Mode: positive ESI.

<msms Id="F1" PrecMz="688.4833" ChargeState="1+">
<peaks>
  <p mz="85.065" intensity="100" assignment="C5H9O+"/>
  <p mz="87.044" intensity="90" assignment="C4H7O2+"/>
  <p mz="129.091" intensity="75" assignment="C7H13O2+"/>
  <p mz="89.060" intensity="64" assignment="C4H9O2+"/>
  <p mz="143.107" intensity="40" assignment="C8H15O2+"/>
  <p mz="57.034" intensity="38" assignment="C3H5O+"/>
  <p mz="59.049" intensity="33" assignment="C3H7O+"/>
  <p mz="101.060" intensity="32" assignment="C5H9O2+"/>
  <p mz="87.081" intensity="27" assignment="C5H11O+"/>
  <p mz="133.086" intensity="24" assignment="C6H13O3+"/>
  <p mz="103.075" intensity="18" assignment="C5H11O2+"/>
  <p mz="131.107" intensity="12" assignment="C7H15O2+"/>
  <p mz="173.117" intensity="12" assignment="C9H17O3+"/>
  <p mz="99.080" intensity="12" assignment="C6H11O+"/>
</peaks>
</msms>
Ion formula probably C33H70NO13+. This spectrum alone may not be enough to confirm it. RT 17.8 min.
Possible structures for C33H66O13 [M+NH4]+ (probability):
- CC(O)COC(C)COC(C)COC(C)COC(C)COC(C)COC(C)COC(C)COC(C)COC(C)COCCC(=O)O (0.07)
- CCCCCCCCOCCOCCOCCOCCOCCOCCOCCOCCOCCOCCOCCC(=O)OCC (0.06)
- CCCCCCOCCOCCOCCOCCOCCOCCOCCOCCOCCOCCOCCC(=O)OC(C)(C)C (0.03)
- none of these (0.84)

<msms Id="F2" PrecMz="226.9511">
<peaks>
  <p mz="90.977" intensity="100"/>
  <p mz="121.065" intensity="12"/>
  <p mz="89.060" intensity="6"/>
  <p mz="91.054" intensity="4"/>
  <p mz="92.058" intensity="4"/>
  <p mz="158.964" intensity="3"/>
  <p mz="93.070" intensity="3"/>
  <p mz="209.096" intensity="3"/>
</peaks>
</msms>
Reads as inorganic or metal-containing ion. RT 17.8 min.

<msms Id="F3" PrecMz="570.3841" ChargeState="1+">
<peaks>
  <p mz="131.070" intensity="100" assignment="C6H11O3+"/>
  <p mz="59.049" intensity="60" assignment="C3H7O+"/>
  <p mz="103.075" intensity="18" assignment="C5H11O2+"/>
  <p mz="115.075" intensity="15" assignment="C6H11O2+"/>
  <p mz="117.091" intensity="8" assignment="C6H13O2+"/>
  <p mz="73.028" intensity="4"/>
  <p mz="89.060" intensity="3"/>
  <p mz="57.034" intensity="3"/>
</peaks>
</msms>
Ion formula probably C27H56NO11+. RT 17.7 min.

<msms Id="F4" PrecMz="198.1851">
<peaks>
  <p mz="198.185" intensity="100" assignment="C12H24NO+ precursor"/>
  <p mz="100.076" intensity="3" assignment="C5H10NO+"/>
  <p mz="180.033" intensity="2"/>
  <p mz="91.054" intensity="1" assignment="C7H7+"/>
  <p mz="114.091" intensity="1" assignment="C6H12NO+"/>
  <p mz="170.048" intensity="1"/>
  <p mz="152.037" intensity="1"/>
  <p mz="165.978" intensity="1"/>
  <p mz="116.107" intensity="1" assignment="C6H14NO+"/>
</peaks>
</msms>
C12H24NO+; most likely C12H23NO as [M+H]+. No structure assigned. A better scan would help confirm this. RT 17.7 min.
Possible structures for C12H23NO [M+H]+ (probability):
- Azacyclotridecan-2-one, O=C1CCCCCCCCCCCN1 (0.31)
- 2-octylcyclopropane-1-carboxamide, CCCCCCCCC1CC1C(N)=O (0.03)
- none of these (0.66)

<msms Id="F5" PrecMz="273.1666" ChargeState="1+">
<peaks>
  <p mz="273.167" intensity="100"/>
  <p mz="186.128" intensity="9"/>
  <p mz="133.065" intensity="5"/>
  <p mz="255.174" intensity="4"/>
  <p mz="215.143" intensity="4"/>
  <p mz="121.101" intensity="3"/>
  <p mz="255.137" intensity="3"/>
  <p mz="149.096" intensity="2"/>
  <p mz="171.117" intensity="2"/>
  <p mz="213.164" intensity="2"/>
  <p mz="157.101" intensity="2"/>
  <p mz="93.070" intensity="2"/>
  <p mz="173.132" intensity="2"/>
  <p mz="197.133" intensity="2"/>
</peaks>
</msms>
Low-mass fragments fit 173.132 C13H17+, 171.117 C13H15+, 157.101 C12H13+, 121.101 C9H13+, 93.070 C7H9+. RT 17.8 min.

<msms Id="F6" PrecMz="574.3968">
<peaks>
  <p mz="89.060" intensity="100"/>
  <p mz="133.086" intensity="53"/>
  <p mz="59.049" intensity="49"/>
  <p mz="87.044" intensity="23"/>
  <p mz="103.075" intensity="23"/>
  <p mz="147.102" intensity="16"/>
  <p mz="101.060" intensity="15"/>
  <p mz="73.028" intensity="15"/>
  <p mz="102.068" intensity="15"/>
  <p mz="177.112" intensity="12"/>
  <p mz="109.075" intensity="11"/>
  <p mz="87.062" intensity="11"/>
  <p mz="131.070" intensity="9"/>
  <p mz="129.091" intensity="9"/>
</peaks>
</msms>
Formula candidates: C30H56NO9+, score 0.14. Low-mass fragments fit 147.102 C7H15O3+, 133.086 C6H13O3+, 131.070 C6H11O3+, 109.075 C6H9N2+, 103.075 C5H11O2+, 101.060 C5H9O2+, 89.060 C4H9O2+, 87.044 C4H7O2+, 73.028 C3H5O2+, 59.049 C3H7O+. RT 17.7 min.

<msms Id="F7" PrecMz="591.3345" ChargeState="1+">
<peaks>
  <p mz="519.314" intensity="100"/>
  <p mz="591.334" intensity="98" assignment="C27H52NaO12+ precursor"/>
  <p mz="447.293" intensity="16" assignment="C21H44NaO8+"/>
  <p mz="89.060" intensity="5" assignment="C4H9O2+"/>
</peaks>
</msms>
Ion formula probably C27H52NaO12+. RT 17.8 min.

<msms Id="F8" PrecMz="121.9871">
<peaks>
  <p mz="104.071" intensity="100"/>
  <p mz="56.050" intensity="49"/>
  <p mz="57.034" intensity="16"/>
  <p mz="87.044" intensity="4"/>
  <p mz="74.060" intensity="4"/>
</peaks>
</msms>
Reads as inorganic or metal-containing ion. A better scan would help confirm this. RT 17.7 min.

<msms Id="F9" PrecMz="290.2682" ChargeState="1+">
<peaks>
  <p mz="290.269" intensity="100" assignment="C16H36NO3+ precursor"/>
  <p mz="198.222" intensity="29" assignment="C13H28N+"/>
  <p mz="272.258" intensity="18" assignment="C16H34NO2+"/>
  <p mz="186.222" intensity="5" assignment="C12H28N+"/>
  <p mz="242.248" intensity="4" assignment="C15H32NO+"/>
  <p mz="224.237" intensity="4" assignment="C15H30N+"/>
  <p mz="208.974" intensity="2"/>
  <p mz="74.060" intensity="1" assignment="C3H8NO+"/>
  <p mz="104.071" intensity="1" assignment="C4H10NO2+"/>
  <p mz="122.081" intensity="1" assignment="C4H12NO3+"/>
  <p mz="244.178" intensity="1"/>
  <p mz="272.164" intensity="1"/>
  <p mz="57.070" intensity="1"/>
  <p mz="58.065" intensity="1"/>
</peaks>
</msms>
[M+H]+ of C16H35NO3; a weak lead is 2-(dodecylamino)-2-(hydroxymethyl)propane-1,3-diol, CCCCCCCCCCCCNC(CO)(CO)CO or something close to it. RT 17.9 min.
Possible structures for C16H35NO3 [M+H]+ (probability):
- 2-(dodecylamino)-2-(hydroxymethyl)propane-1,3-diol, CCCCCCCCCCCCNC(CO)(CO)CO (0.65)
- none of these (0.35)

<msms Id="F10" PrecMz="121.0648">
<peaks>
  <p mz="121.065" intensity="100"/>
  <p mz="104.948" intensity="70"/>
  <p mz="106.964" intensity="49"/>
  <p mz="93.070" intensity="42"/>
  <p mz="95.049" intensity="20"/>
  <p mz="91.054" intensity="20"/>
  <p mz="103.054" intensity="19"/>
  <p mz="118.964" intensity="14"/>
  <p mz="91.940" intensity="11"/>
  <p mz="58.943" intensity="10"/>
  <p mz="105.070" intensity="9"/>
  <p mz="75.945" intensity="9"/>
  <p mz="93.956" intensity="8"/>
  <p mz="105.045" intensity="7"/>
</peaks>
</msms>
Ion formula probably C8H9O+. RT 17.8 min.

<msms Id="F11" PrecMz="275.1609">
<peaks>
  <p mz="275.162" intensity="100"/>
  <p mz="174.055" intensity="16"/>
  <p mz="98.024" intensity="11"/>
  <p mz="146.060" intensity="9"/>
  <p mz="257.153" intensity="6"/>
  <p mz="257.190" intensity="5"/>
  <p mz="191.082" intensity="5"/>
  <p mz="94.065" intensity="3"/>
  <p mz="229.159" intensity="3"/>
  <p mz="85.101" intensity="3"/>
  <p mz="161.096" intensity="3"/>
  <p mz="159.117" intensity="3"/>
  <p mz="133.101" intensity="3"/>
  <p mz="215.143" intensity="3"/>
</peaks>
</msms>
Ion formula probably C15H24NaO3+. Another ion of the same compound would help confirm this. RT 17.7 min.

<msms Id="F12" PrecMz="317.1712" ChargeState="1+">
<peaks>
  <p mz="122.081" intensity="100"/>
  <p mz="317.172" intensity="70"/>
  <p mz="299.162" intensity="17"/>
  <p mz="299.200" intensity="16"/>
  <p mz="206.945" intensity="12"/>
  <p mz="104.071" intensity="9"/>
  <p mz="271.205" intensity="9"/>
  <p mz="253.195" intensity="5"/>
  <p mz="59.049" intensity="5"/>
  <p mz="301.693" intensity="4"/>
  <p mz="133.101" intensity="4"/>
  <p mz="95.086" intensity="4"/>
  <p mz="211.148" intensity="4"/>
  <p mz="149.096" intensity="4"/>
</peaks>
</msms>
Ion formula probably C17H26NaO4+. A better scan would help confirm this. RT 17.9 min.

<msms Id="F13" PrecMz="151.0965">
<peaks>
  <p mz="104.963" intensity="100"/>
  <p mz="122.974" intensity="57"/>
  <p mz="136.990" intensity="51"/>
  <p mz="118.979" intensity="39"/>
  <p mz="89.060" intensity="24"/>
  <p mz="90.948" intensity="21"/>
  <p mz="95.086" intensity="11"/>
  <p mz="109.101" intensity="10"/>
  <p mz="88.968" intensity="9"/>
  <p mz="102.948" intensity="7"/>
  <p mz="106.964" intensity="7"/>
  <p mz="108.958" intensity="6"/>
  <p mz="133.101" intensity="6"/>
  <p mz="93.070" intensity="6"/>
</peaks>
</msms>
C6H15O4+; most likely C6H14O4 as [M+H]+. No structure assigned. Some main peaks are unassigned, so the spectrum may be mixed. RT 17.8 min.

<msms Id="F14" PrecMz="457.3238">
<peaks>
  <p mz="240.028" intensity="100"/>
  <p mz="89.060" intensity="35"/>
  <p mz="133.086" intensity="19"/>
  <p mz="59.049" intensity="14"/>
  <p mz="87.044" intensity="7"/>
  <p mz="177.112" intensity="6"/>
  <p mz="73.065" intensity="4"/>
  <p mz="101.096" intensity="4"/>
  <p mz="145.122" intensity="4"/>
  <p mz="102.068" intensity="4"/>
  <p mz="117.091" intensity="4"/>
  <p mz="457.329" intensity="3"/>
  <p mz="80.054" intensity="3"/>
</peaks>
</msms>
Low-mass fragments fit 133.086 C6H13O3+, 89.060 C4H9O2+, 87.044 C4H7O2+, 59.049 C3H7O+. RT 17.8 min.

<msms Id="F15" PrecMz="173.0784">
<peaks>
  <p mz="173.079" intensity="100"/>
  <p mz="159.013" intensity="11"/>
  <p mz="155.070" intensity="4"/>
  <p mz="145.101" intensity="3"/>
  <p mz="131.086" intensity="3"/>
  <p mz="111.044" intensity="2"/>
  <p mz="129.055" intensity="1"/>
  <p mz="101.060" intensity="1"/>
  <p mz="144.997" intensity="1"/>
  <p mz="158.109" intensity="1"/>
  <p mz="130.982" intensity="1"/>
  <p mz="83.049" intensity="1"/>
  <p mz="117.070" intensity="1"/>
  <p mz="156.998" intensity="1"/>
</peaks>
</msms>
Ion formula probably C6H14NaO4+. Another ion of the same compound would help confirm this. RT 17.7 min.

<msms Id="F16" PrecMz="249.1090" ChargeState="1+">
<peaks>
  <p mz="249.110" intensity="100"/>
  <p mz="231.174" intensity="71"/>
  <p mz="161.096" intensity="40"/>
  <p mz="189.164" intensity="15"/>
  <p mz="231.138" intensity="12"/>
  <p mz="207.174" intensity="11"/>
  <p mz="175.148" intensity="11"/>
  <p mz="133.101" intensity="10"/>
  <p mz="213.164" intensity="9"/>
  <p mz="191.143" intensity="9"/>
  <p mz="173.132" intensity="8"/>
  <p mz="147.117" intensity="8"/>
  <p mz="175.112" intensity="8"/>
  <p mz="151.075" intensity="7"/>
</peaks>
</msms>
Low-mass fragments fit 147.117 C11H15+, 133.101 C10H13+. RT 17.8 min.

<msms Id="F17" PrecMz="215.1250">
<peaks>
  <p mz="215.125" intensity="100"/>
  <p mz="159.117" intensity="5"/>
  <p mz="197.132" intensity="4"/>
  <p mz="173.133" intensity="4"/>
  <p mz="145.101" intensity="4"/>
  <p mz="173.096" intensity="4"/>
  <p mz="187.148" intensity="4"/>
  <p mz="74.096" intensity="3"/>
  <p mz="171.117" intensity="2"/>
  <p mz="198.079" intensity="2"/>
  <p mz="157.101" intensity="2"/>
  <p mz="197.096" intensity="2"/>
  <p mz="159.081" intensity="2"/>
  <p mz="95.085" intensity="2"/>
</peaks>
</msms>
Low-mass fragments fit 74.096 C4H12N+. RT 17.8 min.

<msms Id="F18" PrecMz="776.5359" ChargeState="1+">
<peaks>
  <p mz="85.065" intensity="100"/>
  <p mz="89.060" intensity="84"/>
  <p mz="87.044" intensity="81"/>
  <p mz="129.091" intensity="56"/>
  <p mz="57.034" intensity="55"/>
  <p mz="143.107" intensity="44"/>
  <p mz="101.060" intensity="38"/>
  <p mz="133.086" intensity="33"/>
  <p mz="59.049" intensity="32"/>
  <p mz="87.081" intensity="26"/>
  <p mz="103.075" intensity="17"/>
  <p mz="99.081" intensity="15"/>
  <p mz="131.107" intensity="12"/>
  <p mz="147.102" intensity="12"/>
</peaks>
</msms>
Low-mass fragments fit 147.102 C7H15O3+, 143.107 C8H15O2+, 133.086 C6H13O3+, 131.107 C7H15O2+, 103.075 C5H11O2+, 101.060 C5H9O2+, 99.081 C6H11O+, 89.060 C4H9O2+, 87.081 C5H11O+, 87.044 C4H7O2+, 85.065 C5H9O+, 59.049 C3H7O+, 57.034 C3H5O+. RT 17.8 min.

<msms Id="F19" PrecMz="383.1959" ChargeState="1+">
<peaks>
  <p mz="115.075" intensity="100" assignment="C6H11O2+"/>
  <p mz="69.070" intensity="17" assignment="C5H9+"/>
  <p mz="167.086" intensity="13" assignment="C13H11+"/>
  <p mz="89.060" intensity="7"/>
  <p mz="97.065" intensity="6" assignment="C6H9O+"/>
  <p mz="73.065" intensity="5" assignment="C4H9O+"/>
  <p mz="234.091" intensity="5" assignment="C16H12NO+"/>
  <p mz="365.211" intensity="5"/>
  <p mz="133.086" intensity="4"/>
  <p mz="59.049" intensity="4"/>
  <p mz="301.674" intensity="4"/>
  <p mz="337.216" intensity="3"/>
</peaks>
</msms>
Ion formula probably C22H27N2O4+. RT 17.8 min.
Possible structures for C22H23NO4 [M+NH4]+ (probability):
- N#CC(C(=O)OCCCCCC(=O)O)C(c1ccccc1)c1ccccc1 (in silico) (0.12)
- none of these (0.88)

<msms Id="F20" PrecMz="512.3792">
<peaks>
  <p mz="57.034" intensity="100" assignment="C3H5O+"/>
  <p mz="143.107" intensity="96" assignment="C8H15O2+"/>
  <p mz="85.065" intensity="85" assignment="C5H9O+"/>
  <p mz="59.049" intensity="54" assignment="C3H7O+"/>
  <p mz="101.060" intensity="51" assignment="C5H9O2+"/>
  <p mz="87.081" intensity="42" assignment="C5H11O+"/>
  <p mz="129.091" intensity="34" assignment="C7H13O2+"/>
  <p mz="89.060" intensity="31" assignment="C4H9O2+"/>
  <p mz="87.044" intensity="30" assignment="C4H7O2+"/>
  <p mz="99.080" intensity="29" assignment="C6H11O+"/>
  <p mz="103.075" intensity="24" assignment="C5H11O2+"/>
  <p mz="81.070" intensity="18" assignment="C6H9+"/>
  <p mz="187.133" intensity="15" assignment="C10H19O3+"/>
  <p mz="73.028" intensity="14" assignment="C3H5O2+"/>
</peaks>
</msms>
C25H54NO9+; most likely C25H50O9 as [M+NH4]+. No structure assigned. A better scan would help confirm this. RT 17.9 min.

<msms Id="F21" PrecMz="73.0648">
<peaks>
  <p mz="55.054" intensity="100" assignment="C4H7+"/>
  <p mz="73.065" intensity="59" assignment="C4H9O+ precursor"/>
  <p mz="58.041" intensity="4"/>
  <p mz="53.039" intensity="3"/>
</peaks>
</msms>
C4H9O+; most likely C4H8O as [M+H]+. No structure assigned. Class: Organooxygen compounds. RT 17.7 min.
Possible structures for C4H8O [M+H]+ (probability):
- Butanone, CCC(C)=O (0.47)
- 2-methylpropanal, CC(C)C=O (0.11)
- none of these (0.42)

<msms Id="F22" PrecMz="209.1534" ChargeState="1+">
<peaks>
  <p mz="209.154" intensity="100" assignment="C13H21O2+ precursor"/>
  <p mz="153.055" intensity="32"/>
  <p mz="149.132" intensity="28" assignment="C11H17+"/>
  <p mz="111.044" intensity="26" assignment="C6H7O2+"/>
  <p mz="181.122" intensity="23" assignment="C11H17O2+"/>
  <p mz="191.143" intensity="22" assignment="C13H19O+"/>
  <p mz="163.148" intensity="21" assignment="C12H19+"/>
  <p mz="191.107" intensity="21"/>
  <p mz="57.070" intensity="19" assignment="C4H9+"/>
  <p mz="163.112" intensity="16" assignment="C11H15O+"/>
  <p mz="125.060" intensity="15" assignment="C7H9O2+"/>
  <p mz="93.070" intensity="9" assignment="C7H9+"/>
  <p mz="107.085" intensity="9" assignment="C8H11+"/>
  <p mz="173.133" intensity="9" assignment="C13H17+"/>
</peaks>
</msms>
Ion formula C13H21O2+; adduct and structure open. RT 17.6 min.

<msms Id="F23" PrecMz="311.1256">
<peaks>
  <p mz="237.112" intensity="100" assignment="C13H17O4+"/>
  <p mz="142.939" intensity="92"/>
  <p mz="209.117" intensity="90" assignment="C12H17O3+"/>
  <p mz="311.126" intensity="43" assignment="C17H20NaO4+ precursor"/>
  <p mz="255.122" intensity="11"/>
  <p mz="57.070" intensity="9" assignment="C4H9+"/>
  <p mz="181.049" intensity="5" assignment="C9H9O4+"/>
</peaks>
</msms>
Ion formula probably C17H20NaO4+. Another ion of the same compound would help confirm this. RT 17.7 min.

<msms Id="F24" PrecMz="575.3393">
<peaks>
  <p mz="575.340" intensity="100" assignment="C27H52NaO11+ precursor"/>
  <p mz="503.319" intensity="51"/>
  <p mz="89.060" intensity="17" assignment="C4H9O2+"/>
  <p mz="133.086" intensity="9" assignment="C6H13O3+"/>
  <p mz="59.049" intensity="8" assignment="C3H7O+"/>
  <p mz="87.044" intensity="4" assignment="C4H7O2+"/>
  <p mz="102.068" intensity="4"/>
  <p mz="124.081" intensity="4"/>
  <p mz="73.028" intensity="3" assignment="C3H5O2+"/>
  <p mz="103.075" intensity="3" assignment="C5H11O2+"/>
  <p mz="125.000" intensity="3"/>
  <p mz="146.094" intensity="3"/>
  <p mz="147.102" intensity="3" assignment="C7H15O3+"/>
  <p mz="177.112" intensity="3" assignment="C8H17O4+"/>
</peaks>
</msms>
Ion formula probably C27H52NaO11+. Another ion of the same compound would help confirm this. RT 17.7 min.

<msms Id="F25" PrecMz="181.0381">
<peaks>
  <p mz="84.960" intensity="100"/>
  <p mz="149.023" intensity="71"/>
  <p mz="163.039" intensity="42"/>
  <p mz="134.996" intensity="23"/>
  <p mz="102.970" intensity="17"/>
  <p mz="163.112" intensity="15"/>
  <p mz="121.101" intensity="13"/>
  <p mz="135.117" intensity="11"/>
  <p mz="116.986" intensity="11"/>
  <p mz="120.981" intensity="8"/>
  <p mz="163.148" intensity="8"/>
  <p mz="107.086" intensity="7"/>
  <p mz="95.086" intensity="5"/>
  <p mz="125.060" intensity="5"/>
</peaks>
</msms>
Likely calcium adduct ion: CaC4H13O5+. RT 17.7 min.

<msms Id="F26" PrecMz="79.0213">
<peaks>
  <p mz="79.021" intensity="100" assignment="C2H7OS+ precursor"/>
  <p mz="63.998" intensity="52"/>
  <p mz="61.011" intensity="19" assignment="C2H5S+"/>
  <p mz="62.019" intensity="4"/>
  <p mz="62.990" intensity="2"/>
</peaks>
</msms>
[M+H]+ of C2H6OS: Dimethyl sulfoxide, C[S+](C)[O-]. RT 17.7 min.
Possible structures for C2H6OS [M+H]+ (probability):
- Dimethyl sulfoxide, C[S+](C)[O-] (0.90)
- none of these (0.10)

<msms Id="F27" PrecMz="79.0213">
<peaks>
  <p mz="79.021" intensity="100" assignment="C2H7OS+ precursor"/>
  <p mz="63.998" intensity="54"/>
  <p mz="61.011" intensity="18" assignment="C2H5S+"/>
  <p mz="62.019" intensity="4"/>
  <p mz="62.990" intensity="2"/>
</peaks>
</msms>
[M+H]+ of C2H6OS: Dimethyl sulfoxide, C[S+](C)[O-]. RT 17.9 min.
Possible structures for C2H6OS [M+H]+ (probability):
- Dimethyl sulfoxide, C[S+](C)[O-] (0.90)
- none of these (0.10)

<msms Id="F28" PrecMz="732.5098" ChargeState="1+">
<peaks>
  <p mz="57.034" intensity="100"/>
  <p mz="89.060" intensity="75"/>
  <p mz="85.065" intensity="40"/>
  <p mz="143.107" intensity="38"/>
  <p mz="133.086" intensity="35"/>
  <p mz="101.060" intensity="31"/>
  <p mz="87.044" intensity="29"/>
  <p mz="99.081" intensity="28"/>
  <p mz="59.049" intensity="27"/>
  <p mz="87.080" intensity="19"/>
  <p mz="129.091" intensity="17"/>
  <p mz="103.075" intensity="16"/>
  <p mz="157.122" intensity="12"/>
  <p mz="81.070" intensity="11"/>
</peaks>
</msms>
Formula candidates: C35H74NO14+, score 0.19. Low-mass fragments fit 157.122 C9H17O2+, 143.107 C8H15O2+, 133.086 C6H13O3+, 103.075 C5H11O2+, 101.060 C5H9O2+, 99.081 C6H11O+, 89.060 C4H9O2+, 87.080 C5H11O+, 87.044 C4H7O2+, 85.065 C5H9O+, 81.070 C6H9+, 59.049 C3H7O+, 57.034 C3H5O+. RT 17.9 min.

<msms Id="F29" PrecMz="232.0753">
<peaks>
  <p mz="232.076" intensity="100" assignment="C16H10NO+ precursor"/>
  <p mz="105.034" intensity="32" assignment="C7H5O+"/>
  <p mz="204.081" intensity="22" assignment="C15H10N+"/>
  <p mz="222.091" intensity="7"/>
  <p mz="177.070" intensity="2" assignment="C14H9+"/>
  <p mz="203.073" intensity="1"/>
</peaks>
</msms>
[M+H-H2O]+ of C16H11NO2, probably 2-Cyano-3,3-diphenylacrylic acid, N#CC(C(=O)O)=C(c1ccccc1)c1ccccc1. RT 17.9 min.
Possible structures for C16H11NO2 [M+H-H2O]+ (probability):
- 2-Cyano-3,3-diphenylacrylic acid, N#CC(C(=O)O)=C(c1ccccc1)c1ccccc1 (0.80)
- none of these (0.20)

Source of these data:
Acquired on: Q Exactive HF
Study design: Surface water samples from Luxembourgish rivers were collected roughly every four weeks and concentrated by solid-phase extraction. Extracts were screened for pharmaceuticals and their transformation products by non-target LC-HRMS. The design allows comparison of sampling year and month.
Run details: material: river surface water; setting: river, Luxembourg monitoring; extract: solid-phase extraction (HLB disk), acetonitrile/water 10:90; method: LC-HRMS Q Exactive HF, positive mode
Project: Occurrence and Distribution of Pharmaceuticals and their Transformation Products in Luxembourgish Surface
Tags: non-target screening, MetFrag, open source, cheminformatics, transformation products, HRMS
Accession: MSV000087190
